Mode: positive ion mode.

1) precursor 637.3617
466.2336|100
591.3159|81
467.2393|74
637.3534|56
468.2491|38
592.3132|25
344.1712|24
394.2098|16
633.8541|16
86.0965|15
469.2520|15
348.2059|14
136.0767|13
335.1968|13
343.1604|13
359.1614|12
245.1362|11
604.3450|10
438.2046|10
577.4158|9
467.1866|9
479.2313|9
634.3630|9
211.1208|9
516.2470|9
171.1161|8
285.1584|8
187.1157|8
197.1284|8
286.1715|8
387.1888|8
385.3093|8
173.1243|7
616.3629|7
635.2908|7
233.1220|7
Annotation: By mass alone: 171.1161 C13H15+, 86.0965 C5H12N+. RT 231 s.

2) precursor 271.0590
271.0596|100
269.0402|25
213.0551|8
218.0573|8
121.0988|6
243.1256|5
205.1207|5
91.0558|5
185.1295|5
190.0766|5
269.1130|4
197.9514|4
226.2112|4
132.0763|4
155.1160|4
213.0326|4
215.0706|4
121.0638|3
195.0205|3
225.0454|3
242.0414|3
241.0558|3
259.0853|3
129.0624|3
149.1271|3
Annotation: Best ion formula, uncertain: C15H11O5+. This scan alone may not settle the call. RT 245 s.

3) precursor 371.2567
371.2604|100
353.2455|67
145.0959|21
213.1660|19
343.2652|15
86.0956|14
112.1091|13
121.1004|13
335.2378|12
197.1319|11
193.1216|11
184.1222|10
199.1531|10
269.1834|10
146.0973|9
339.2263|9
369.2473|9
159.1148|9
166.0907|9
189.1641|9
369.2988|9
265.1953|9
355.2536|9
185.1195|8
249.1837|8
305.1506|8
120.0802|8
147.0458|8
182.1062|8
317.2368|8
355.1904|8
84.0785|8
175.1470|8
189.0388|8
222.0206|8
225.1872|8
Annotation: Neutral losses: H2O to 353.2455. By mass alone: 145.0959 C6H13N2O2+, 121.1004 C9H13+, 120.0802 C8H10N+, 86.0956 C5H12N+. Often a marker: 86.0956 (leucine or isoleucine immonium); isomers are possible. RT 233 s.

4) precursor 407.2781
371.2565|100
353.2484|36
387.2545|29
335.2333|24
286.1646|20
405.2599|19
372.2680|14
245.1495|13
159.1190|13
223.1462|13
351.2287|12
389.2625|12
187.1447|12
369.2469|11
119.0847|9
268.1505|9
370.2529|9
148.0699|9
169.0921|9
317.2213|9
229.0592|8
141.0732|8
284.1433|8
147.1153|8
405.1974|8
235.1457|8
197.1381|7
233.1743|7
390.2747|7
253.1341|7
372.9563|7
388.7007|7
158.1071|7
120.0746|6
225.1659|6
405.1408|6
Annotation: The ion is C24H39O5+. RT 233 s.

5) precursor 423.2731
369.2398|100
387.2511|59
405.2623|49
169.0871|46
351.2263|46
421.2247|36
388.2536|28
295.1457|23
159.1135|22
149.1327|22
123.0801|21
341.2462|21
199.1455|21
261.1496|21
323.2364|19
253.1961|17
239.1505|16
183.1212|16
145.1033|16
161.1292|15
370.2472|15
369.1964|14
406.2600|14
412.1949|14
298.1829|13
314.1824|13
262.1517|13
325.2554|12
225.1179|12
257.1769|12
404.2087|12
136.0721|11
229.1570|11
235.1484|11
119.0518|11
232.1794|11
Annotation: Likely formula C24H38O6 ([M+H]+, ion C24H39O6+). RT 230 s.

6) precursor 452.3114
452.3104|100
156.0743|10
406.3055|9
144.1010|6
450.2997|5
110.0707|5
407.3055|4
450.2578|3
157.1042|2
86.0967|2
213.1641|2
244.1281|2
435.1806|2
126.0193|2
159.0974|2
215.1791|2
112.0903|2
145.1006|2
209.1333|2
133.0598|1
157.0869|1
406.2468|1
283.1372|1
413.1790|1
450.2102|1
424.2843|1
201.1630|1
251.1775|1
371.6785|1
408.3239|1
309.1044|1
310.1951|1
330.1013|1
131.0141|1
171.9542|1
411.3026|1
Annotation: Best ion formula, uncertain: C24H42N3O5+. This scan alone may not settle the call. RT 238 s.

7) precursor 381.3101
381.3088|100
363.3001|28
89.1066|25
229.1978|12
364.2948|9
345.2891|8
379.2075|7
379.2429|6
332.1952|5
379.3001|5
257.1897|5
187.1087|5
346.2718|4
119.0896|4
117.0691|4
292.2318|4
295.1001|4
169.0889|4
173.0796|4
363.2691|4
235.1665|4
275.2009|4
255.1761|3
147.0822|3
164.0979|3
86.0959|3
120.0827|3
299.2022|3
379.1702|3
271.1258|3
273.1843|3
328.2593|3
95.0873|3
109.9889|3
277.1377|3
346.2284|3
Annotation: The ion is C22H41N2O3+. RT 246 s.

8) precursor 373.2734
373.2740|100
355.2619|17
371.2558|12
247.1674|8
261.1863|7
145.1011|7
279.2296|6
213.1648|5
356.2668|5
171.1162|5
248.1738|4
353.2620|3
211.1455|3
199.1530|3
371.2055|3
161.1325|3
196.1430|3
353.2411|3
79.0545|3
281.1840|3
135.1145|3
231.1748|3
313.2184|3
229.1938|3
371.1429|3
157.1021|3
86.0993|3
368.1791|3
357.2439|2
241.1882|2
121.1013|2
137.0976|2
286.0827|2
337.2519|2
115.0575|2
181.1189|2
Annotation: The ion is C24H37O3+. RT 230 s.

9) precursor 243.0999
243.0989|100 (C15H15O3+ (precursor))
123.0431|87 (C7H7O2+)
133.0656|81
107.0480|57 (C7H7O+)
121.0690|20
115.0541|19 (C9H7+)
149.0604|17
105.0703|16 (C8H9+)
200.1171|12
131.0470|12
134.0664|10
224.1666|9
199.0754|8
135.0668|8
125.0205|7
95.0502|7
124.0432|7
134.0318|7
96.9905|7 (C4HO3+)
143.0852|7 (C11H11+)
135.9678|7
156.0832|7
240.0924|6
192.0653|6
208.1278|5
196.0864|4
177.0060|4
Annotation: Likely formula C15H14O3 ([M+H]+, ion C15H15O3+). This scan alone may not settle the call. Confidence 0.78. RT 237 s.
Possible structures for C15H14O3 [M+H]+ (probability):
- Equol, Oc1ccc(C2COc3cc(O)ccc3C2)cc1 27%
- 3-(3-hydroxyphenyl)-3,4-dihydro-2H-1-benzopyran-7-ol, Oc1cccc(C2COc3cc(O)ccc3C2)c1 3%
- not listed 70%

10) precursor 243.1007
123.0438|100 (C7H7O2+)
133.0639|73 (C9H9O+)
243.1001|65 (C15H15O3+ (precursor))
107.0483|34 (C7H7O+)
121.0684|7
149.0596|6 (C9H9O2+)
137.0655|5
134.0674|5
124.0536|3
189.0515|3
105.0350|3
231.1179|3
187.0109|3
105.0599|3
116.0553|3
171.1093|2
224.1125|2
230.0552|2
230.1183|2
232.0107|2
108.0492|2
83.0484|2
Annotation: Likely formula C15H14O3 ([M+H]+, ion C15H15O3+). This scan alone may not settle the call. Confidence 0.81. RT 238 s.
Possible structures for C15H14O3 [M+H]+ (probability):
- Equol, Oc1ccc(C2COc3cc(O)ccc3C2)cc1 31%
- 3-(3-hydroxyphenyl)-3,4-dihydro-2H-1-benzopyran-7-ol, Oc1cccc(C2COc3cc(O)ccc3C2)c1 4%
- not listed 65%

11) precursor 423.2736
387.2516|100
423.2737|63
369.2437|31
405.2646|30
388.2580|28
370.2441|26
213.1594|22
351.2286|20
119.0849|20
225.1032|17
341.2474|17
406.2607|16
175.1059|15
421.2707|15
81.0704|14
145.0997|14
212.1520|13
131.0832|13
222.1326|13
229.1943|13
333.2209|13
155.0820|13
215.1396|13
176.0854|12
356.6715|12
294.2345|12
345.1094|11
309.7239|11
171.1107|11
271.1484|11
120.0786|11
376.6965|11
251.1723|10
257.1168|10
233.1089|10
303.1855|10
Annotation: The ion is C24H39O6+. RT 233 s.

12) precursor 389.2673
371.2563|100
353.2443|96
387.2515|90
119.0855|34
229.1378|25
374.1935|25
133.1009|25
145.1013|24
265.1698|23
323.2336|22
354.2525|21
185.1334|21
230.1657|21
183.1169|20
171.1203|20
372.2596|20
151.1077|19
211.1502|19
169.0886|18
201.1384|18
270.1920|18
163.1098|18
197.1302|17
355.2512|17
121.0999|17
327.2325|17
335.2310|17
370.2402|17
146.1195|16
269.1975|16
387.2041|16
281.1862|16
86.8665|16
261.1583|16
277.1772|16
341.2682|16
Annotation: Neutral losses: H2O to 371.2563. By mass alone: 133.1009 C10H13+, 121.0999 C9H13+, 119.0855 C9H11+. RT 231 s.

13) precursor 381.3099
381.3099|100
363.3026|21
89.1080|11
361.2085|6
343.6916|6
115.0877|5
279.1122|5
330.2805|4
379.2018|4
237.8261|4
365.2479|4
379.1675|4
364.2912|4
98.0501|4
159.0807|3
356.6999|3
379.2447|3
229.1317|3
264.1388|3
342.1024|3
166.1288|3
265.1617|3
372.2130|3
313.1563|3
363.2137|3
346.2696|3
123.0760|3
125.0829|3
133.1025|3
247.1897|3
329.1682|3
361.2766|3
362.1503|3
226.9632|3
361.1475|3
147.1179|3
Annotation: The ion is C22H41N2O3+. This scan alone may not settle the call. RT 247 s.

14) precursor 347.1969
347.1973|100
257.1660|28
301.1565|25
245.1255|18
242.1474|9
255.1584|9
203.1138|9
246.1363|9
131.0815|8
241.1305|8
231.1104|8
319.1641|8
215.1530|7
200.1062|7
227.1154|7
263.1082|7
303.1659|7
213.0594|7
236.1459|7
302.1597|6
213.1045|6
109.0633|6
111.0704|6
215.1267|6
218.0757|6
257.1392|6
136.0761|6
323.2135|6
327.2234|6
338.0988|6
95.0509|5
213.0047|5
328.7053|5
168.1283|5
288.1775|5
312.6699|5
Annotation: Neutral losses: C2H4 to 319.1641. RT 243 s.

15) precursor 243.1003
243.1018|100 (C15H15O3+ (precursor))
123.0434|72 (C7H7O2+)
133.0636|52 (C9H9O+)
107.0477|45 (C7H7O+)
124.0437|8
110.0739|5
105.0698|4 (C8H9+)
108.0500|4
149.0609|4
137.0508|3
79.0541|3
105.0315|2
151.0846|2
211.1327|2
219.0350|2
149.0390|2
191.1386|2
239.8559|2
146.0565|2
204.0900|1
Annotation: Likely formula C15H14O3 ([M+H]+, ion C15H15O3+). This scan alone may not settle the call. Confidence 0.81. RT 239 s.
Possible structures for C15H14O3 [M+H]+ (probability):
- Equol, Oc1ccc(C2COc3cc(O)ccc3C2)cc1 31%
- 3-(3-hydroxyphenyl)-3,4-dihydro-2H-1-benzopyran-7-ol, Oc1cccc(C2COc3cc(O)ccc3C2)c1 4%
- not listed 65%

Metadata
Organism: Mus musculus
Acquired on: maXis
Sample metadata: treatment: control with PIC; material: feces
Dataset: CalTech murine model autism study
